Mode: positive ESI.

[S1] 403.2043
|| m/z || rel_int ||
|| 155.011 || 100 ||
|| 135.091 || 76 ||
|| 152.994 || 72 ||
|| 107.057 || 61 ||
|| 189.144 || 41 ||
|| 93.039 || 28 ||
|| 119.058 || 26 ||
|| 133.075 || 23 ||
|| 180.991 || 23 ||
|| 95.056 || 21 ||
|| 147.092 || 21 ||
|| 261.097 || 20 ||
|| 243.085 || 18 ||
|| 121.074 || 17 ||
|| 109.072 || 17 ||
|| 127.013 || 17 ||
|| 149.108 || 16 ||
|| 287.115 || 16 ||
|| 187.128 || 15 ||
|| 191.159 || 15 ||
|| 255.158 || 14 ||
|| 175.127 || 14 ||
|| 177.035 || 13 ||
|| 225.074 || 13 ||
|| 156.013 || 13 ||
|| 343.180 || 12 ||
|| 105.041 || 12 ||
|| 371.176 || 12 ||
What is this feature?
Tentative composition C25H27N2O3+. Much of the strong signal is not assigned to this ion. tR 5.2 min.

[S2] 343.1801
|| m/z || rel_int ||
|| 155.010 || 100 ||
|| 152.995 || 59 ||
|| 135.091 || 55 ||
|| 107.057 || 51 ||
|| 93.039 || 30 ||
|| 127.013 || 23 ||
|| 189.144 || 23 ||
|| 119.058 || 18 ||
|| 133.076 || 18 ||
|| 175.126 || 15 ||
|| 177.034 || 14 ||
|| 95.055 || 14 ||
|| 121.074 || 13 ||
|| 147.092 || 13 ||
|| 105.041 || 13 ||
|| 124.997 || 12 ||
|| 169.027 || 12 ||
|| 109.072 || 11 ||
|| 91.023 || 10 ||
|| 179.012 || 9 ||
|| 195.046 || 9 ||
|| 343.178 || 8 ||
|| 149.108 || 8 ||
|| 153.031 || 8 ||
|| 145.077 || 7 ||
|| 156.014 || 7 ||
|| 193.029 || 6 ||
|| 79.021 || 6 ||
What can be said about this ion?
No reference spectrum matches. No confident formula. Low-mass fragments fit 135.091 C8H11N2+, 133.076 C8H9N2+. tR 5.2 min.

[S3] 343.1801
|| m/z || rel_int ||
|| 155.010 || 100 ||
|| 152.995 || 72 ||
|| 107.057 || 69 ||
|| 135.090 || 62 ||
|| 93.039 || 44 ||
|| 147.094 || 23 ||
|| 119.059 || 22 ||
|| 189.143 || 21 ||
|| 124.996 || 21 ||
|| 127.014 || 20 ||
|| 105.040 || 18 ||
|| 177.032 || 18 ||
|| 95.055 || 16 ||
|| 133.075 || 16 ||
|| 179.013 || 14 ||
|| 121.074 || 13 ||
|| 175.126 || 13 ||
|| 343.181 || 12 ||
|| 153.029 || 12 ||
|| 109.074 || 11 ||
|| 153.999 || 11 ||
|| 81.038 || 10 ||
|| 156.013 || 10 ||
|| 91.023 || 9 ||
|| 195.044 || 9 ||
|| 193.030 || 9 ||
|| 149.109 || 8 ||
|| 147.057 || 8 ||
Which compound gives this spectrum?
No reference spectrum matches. No confident formula. Low-mass fragments fit 153.029 C6H5N2O3+, 133.075 C8H9N2+. tR 5.3 min.

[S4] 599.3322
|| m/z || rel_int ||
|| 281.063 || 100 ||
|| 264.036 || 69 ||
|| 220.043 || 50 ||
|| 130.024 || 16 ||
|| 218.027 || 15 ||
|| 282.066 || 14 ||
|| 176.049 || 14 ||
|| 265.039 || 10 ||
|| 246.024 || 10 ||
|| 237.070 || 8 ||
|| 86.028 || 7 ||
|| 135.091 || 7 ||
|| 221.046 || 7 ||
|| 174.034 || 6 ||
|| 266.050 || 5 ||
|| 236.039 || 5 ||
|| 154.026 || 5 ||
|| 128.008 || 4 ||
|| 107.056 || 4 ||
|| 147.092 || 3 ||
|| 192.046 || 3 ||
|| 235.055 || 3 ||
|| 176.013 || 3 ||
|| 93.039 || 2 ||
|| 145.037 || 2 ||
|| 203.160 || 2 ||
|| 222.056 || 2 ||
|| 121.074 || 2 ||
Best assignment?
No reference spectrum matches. Tentative formulas, best first: C31H48N2NaO8+ (94% of fragment height). Low-mass fragments fit 135.091 C8H11N2+. tR 5.3 min.

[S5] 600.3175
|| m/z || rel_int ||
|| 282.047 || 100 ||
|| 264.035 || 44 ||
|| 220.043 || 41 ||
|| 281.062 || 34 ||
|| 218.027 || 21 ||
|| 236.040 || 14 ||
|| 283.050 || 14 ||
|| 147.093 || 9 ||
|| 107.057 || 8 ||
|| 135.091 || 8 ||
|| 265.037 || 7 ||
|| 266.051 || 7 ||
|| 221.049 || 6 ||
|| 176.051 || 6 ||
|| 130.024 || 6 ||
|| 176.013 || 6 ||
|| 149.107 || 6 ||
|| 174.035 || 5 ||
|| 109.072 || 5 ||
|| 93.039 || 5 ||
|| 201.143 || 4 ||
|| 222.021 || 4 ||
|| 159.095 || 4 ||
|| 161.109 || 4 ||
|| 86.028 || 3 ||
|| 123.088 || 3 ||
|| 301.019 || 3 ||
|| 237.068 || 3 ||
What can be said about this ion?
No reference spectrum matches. No confident formula. Low-mass fragments fit 149.107 C9H13N2+, 135.091 C8H11N2+. tR 5.5 min.

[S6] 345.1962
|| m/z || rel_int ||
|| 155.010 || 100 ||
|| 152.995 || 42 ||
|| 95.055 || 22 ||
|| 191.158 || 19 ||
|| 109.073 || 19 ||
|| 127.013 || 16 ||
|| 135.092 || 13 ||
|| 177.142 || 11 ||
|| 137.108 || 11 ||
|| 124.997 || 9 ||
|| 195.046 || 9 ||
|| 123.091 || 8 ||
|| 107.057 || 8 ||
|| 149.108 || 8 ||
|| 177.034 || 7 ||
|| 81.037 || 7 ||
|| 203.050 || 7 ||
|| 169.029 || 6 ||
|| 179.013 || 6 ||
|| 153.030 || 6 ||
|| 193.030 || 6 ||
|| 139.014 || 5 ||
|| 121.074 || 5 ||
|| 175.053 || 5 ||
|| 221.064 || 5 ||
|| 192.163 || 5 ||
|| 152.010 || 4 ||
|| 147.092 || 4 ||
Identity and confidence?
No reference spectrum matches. No confident formula. Low-mass fragments fit 139.014 C5H3N2O3+, 137.108 C8H13N2+, 135.092 C8H11N2+. tR 5.7 min.

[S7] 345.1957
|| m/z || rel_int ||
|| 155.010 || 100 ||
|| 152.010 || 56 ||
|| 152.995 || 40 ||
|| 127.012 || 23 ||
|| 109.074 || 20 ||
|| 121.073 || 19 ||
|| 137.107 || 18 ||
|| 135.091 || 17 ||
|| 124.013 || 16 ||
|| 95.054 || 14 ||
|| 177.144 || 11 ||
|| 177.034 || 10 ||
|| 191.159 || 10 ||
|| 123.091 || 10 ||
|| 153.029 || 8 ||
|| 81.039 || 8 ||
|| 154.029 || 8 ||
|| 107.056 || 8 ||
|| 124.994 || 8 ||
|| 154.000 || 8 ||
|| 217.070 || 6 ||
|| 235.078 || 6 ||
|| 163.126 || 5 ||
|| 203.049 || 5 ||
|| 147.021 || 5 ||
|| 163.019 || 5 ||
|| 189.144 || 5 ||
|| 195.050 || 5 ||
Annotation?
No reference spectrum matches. No confident formula. Low-mass fragments fit 137.107 C8H13N2+, 135.091 C8H11N2+. tR 5.7 min.

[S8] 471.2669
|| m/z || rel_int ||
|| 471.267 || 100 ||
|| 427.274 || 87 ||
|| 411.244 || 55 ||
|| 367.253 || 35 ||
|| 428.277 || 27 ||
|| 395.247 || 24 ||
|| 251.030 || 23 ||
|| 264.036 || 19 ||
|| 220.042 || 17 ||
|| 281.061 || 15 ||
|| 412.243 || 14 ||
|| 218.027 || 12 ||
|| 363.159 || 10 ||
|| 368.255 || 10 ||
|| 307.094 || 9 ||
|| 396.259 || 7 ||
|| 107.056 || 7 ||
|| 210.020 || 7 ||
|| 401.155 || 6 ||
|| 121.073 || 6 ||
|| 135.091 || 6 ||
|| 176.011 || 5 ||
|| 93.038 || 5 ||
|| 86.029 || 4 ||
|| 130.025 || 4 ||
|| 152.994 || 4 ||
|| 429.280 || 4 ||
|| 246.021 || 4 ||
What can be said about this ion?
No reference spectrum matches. No confident formula. Losses from the precursor: CO2 to 427.274, C2H4O2 to 411.244. tR 5.8 min.

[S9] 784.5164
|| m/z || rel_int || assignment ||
|| 599.503 || 100 ||  ||
|| 184.053 || 84 ||  ||
|| 600.506 || 42 ||  ||
|| 601.512 || 10 ||  ||
|| 337.262 || 10 ||  ||
|| 641.516 || 9 ||  ||
|| 263.222 || 9 || C14H31O4+ ||
|| 642.516 || 6 ||  ||
|| 350.258 || 6 ||  ||
|| 185.056 || 5 ||  ||
|| 305.233 || 4 || C16H33O5+ ||
|| 207.980 || 4 ||  ||
|| 123.090 || 3 ||  ||
|| 264.225 || 3 ||  ||
|| 109.072 || 3 ||  ||
|| 93.040 || 3 ||  ||
|| 121.073 || 3 ||  ||
|| 161.108 || 3 ||  ||
|| 95.054 || 2 ||  ||
|| 603.527 || 2 ||  ||
|| 362.268 || 2 ||  ||
|| 351.265 || 2 ||  ||
|| 782.572 || 2 ||  ||
|| 245.213 || 2 ||  ||
|| 361.264 || 2 ||  ||
|| 338.267 || 2 ||  ||
|| 163.124 || 2 ||  ||
|| 186.057 || 2 ||  ||
Which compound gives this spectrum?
Likely the lipid PS 34:1 (C40H76NO10P, [M+Na]+). Another ion of the same compound would help confirm this. (p = 0.79). tR 5.8 min.

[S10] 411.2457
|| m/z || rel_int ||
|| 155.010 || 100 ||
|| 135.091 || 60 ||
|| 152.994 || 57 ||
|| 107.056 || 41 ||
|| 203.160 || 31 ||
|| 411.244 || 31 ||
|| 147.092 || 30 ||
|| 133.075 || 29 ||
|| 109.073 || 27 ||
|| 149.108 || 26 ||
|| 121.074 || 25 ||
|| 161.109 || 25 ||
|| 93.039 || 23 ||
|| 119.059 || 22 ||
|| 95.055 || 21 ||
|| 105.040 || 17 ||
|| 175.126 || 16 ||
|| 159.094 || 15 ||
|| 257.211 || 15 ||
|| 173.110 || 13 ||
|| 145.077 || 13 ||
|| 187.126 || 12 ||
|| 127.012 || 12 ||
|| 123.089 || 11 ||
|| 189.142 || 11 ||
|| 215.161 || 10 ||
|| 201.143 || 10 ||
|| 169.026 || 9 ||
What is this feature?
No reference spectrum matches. No confident formula. Low-mass fragments fit 147.092 C9H11N2+, 135.091 C8H11N2+, 133.075 C8H9N2+. tR 5.9 min.

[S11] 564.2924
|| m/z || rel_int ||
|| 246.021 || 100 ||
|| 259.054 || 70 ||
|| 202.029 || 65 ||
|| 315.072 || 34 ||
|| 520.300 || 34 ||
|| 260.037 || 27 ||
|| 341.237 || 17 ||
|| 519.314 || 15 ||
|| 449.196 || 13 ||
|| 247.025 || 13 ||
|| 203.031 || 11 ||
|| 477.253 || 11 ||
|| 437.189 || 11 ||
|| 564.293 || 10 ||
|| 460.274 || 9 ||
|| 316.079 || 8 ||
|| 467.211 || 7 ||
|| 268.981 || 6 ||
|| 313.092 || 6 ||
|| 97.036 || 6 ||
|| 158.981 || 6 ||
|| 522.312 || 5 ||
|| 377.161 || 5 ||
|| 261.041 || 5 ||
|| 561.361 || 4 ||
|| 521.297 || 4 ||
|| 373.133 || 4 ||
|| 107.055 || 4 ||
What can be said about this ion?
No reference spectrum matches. Tentative formulas, best first: C24H48NNaO10P+ (94% of fragment height). Losses from the precursor: CO2 to 520.300. tR 5.9 min.

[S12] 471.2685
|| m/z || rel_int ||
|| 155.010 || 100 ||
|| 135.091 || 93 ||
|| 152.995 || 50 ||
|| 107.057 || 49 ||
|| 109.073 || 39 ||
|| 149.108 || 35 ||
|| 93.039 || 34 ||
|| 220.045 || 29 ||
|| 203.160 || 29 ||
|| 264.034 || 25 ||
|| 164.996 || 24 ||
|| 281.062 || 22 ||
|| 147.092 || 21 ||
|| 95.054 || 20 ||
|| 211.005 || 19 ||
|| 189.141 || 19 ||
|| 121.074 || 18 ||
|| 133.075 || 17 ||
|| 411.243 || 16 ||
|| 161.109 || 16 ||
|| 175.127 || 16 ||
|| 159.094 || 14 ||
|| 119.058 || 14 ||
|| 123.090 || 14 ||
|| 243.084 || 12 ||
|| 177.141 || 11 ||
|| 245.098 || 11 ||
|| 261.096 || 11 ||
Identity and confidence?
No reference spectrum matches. No confident formula. Low-mass fragments fit 135.091 C8H11N2+, 133.075 C8H9N2+. tR 5.9 min.

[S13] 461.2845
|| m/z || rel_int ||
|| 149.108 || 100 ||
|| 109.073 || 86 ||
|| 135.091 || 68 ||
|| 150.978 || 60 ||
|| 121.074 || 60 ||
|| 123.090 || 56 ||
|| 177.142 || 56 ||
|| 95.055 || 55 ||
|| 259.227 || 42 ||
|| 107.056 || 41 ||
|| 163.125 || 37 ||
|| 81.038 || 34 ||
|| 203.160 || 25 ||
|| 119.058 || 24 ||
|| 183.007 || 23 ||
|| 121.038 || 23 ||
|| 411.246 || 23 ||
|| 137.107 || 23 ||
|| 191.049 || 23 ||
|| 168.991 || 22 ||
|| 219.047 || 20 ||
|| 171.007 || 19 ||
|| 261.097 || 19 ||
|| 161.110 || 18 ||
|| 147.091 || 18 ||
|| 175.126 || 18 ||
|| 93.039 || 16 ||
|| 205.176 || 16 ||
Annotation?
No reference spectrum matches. No confident formula. Low-mass fragments fit 147.091 C9H11N2+, 137.107 C8H13N2+. tR 5.9 min.

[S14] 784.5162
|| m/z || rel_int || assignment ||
|| 599.502 || 100 ||  ||
|| 184.052 || 63 ||  ||
|| 600.506 || 44 ||  ||
|| 601.510 || 12 ||  ||
|| 263.221 || 10 || C14H31O4+ ||
|| 641.515 || 10 ||  ||
|| 337.263 || 8 ||  ||
|| 350.258 || 7 ||  ||
|| 185.056 || 5 ||  ||
|| 95.055 || 4 ||  ||
|| 305.235 || 3 ||  ||
|| 642.514 || 3 ||  ||
|| 123.091 || 3 ||  ||
|| 264.226 || 3 ||  ||
|| 207.980 || 3 ||  ||
|| 109.072 || 3 ||  ||
|| 135.091 || 3 ||  ||
|| 161.110 || 3 ||  ||
|| 338.266 || 3 ||  ||
|| 133.075 || 3 ||  ||
|| 121.073 || 2 ||  ||
|| 81.038 || 2 ||  ||
|| 149.110 || 2 ||  ||
|| 175.127 || 2 ||  ||
|| 245.209 || 2 ||  ||
|| 782.573 || 2 ||  ||
|| 361.264 || 2 ||  ||
|| 351.263 || 2 ||  ||
Identity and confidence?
Likely the lipid PS 34:1 (C40H76NO10P, [M+Na]+). Another ion of the same compound would help confirm this. (p = 0.83). tR 5.9 min.

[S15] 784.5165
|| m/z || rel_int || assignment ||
|| 599.503 || 100 ||  ||
|| 184.053 || 68 ||  ||
|| 600.507 || 45 ||  ||
|| 601.508 || 10 ||  ||
|| 263.223 || 8 || C14H31O4+ ||
|| 337.264 || 8 ||  ||
|| 350.260 || 7 ||  ||
|| 641.514 || 6 ||  ||
|| 109.072 || 5 ||  ||
|| 123.090 || 4 ||  ||
|| 135.091 || 4 ||  ||
|| 81.038 || 4 ||  ||
|| 95.055 || 3 ||  ||
|| 185.057 || 3 ||  ||
|| 305.237 || 3 ||  ||
|| 642.519 || 3 ||  ||
|| 121.074 || 3 ||  ||
|| 361.265 || 3 ||  ||
|| 67.020 || 3 ||  ||
|| 175.126 || 2 ||  ||
|| 338.268 || 2 ||  ||
|| 107.056 || 2 ||  ||
|| 161.110 || 2 ||  ||
|| 245.211 || 2 ||  ||
|| 137.107 || 2 ||  ||
|| 207.978 || 2 ||  ||
|| 93.039 || 2 ||  ||
|| 133.076 || 2 ||  ||
Identity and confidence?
Likely the lipid PS 34:1 (C40H76NO10P, [M+Na]+). Another ion of the same compound would help confirm this. (p = 0.80). tR 5.9 min.

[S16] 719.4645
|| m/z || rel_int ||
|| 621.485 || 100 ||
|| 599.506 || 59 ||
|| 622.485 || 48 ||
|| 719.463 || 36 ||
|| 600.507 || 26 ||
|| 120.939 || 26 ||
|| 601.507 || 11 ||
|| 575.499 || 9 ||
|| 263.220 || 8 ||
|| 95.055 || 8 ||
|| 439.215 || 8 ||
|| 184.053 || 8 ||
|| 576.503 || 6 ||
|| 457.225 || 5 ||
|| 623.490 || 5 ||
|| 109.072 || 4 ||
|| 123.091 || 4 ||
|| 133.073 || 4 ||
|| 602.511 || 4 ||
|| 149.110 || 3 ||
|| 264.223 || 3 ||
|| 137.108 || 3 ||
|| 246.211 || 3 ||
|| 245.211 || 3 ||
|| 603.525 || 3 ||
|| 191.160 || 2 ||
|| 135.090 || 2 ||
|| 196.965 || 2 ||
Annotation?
Tentative composition C39H69NaO8P+. tR 5.9 min.

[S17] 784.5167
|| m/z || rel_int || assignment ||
|| 599.503 || 100 ||  ||
|| 184.052 || 72 ||  ||
|| 600.506 || 46 ||  ||
|| 263.223 || 10 || C14H31O4+ ||
|| 337.263 || 10 ||  ||
|| 601.509 || 10 ||  ||
|| 350.260 || 9 ||  ||
|| 641.514 || 7 ||  ||
|| 95.055 || 5 ||  ||
|| 121.073 || 4 ||  ||
|| 185.055 || 4 ||  ||
|| 81.037 || 4 ||  ||
|| 137.108 || 3 ||  ||
|| 207.978 || 3 ||  ||
|| 642.516 || 3 ||  ||
|| 361.267 || 3 ||  ||
|| 109.072 || 3 ||  ||
|| 245.210 || 3 ||  ||
|| 123.089 || 2 ||  ||
|| 305.235 || 2 ||  ||
|| 163.126 || 2 ||  ||
|| 107.056 || 2 ||  ||
|| 338.266 || 2 ||  ||
|| 151.125 || 2 ||  ||
|| 175.128 || 2 ||  ||
|| 135.091 || 2 ||  ||
|| 351.267 || 2 ||  ||
|| 124.973 || 2 ||  ||
What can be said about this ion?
A weak lead: PS 34:1, C40H76NO10P, [M+Na]+. Another ion of the same compound would help confirm this. (p = 0.69). tR 6.0 min.

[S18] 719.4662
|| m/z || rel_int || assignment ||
|| 621.485 || 100 || C39H66NaO4+ (H3PO4 lost) ||
|| 599.502 || 55 || C37H68NaO4+ ||
|| 622.490 || 50 ||  ||
|| 719.465 || 37 || precursor ||
|| 600.507 || 26 ||  ||
|| 120.938 || 13 ||  ||
|| 601.506 || 12 ||  ||
|| 263.223 || 11 || C14H31O4+ ||
|| 623.494 || 10 ||  ||
|| 575.498 || 8 ||  ||
|| 95.055 || 7 ||  ||
|| 439.215 || 6 ||  ||
|| 123.091 || 6 ||  ||
|| 163.128 || 6 ||  ||
|| 457.226 || 5 ||  ||
|| 81.036 || 5 ||  ||
|| 67.019 || 5 ||  ||
|| 576.505 || 4 ||  ||
|| 184.052 || 4 ||  ||
|| 264.230 || 3 ||  ||
|| 602.507 || 3 ||  ||
|| 440.232 || 3 ||  ||
|| 577.508 || 3 ||  ||
|| 458.226 || 3 ||  ||
|| 105.040 || 3 ||  ||
|| 137.107 || 3 ||  ||
|| 161.108 || 3 ||  ||
|| 193.137 || 3 ||  ||
What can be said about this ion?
Tentative composition C39H69NaO8P+. (p = 0.51). tR 6.0 min.

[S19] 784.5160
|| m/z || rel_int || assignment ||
|| 599.503 || 100 ||  ||
|| 184.052 || 68 ||  ||
|| 600.507 || 46 ||  ||
|| 337.264 || 10 ||  ||
|| 601.508 || 10 ||  ||
|| 263.223 || 9 || C14H31O4+ ||
|| 350.259 || 8 ||  ||
|| 641.515 || 6 ||  ||
|| 109.073 || 5 ||  ||
|| 95.055 || 4 ||  ||
|| 123.090 || 4 ||  ||
|| 185.055 || 4 ||  ||
|| 207.979 || 3 ||  ||
|| 305.234 || 3 ||  ||
|| 81.037 || 3 ||  ||
|| 121.073 || 3 ||  ||
|| 175.125 || 3 ||  ||
|| 245.209 || 3 ||  ||
|| 135.091 || 2 ||  ||
|| 338.268 || 2 ||  ||
|| 603.536 || 2 ||  ||
|| 361.263 || 2 ||  ||
|| 264.225 || 2 ||  ||
|| 161.110 || 2 ||  ||
|| 147.092 || 2 ||  ||
|| 133.076 || 2 ||  ||
|| 602.512 || 2 ||  ||
|| 107.056 || 2 ||  ||
Which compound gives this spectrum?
A weak lead: PS 34:1, C40H76NO10P, [M+Na]+. Another ion of the same compound would help confirm this. (p = 0.51). tR 6.0 min.

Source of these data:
Source: Chroogomphus vinicolor
MS platform: impact HD
This injection: material: mushroom fruiting body tissue; extract: methanol; setting: wild collected, mushroom festival, rural
Study: Mount Pisgah Mushrooms 2019 Samples
Repository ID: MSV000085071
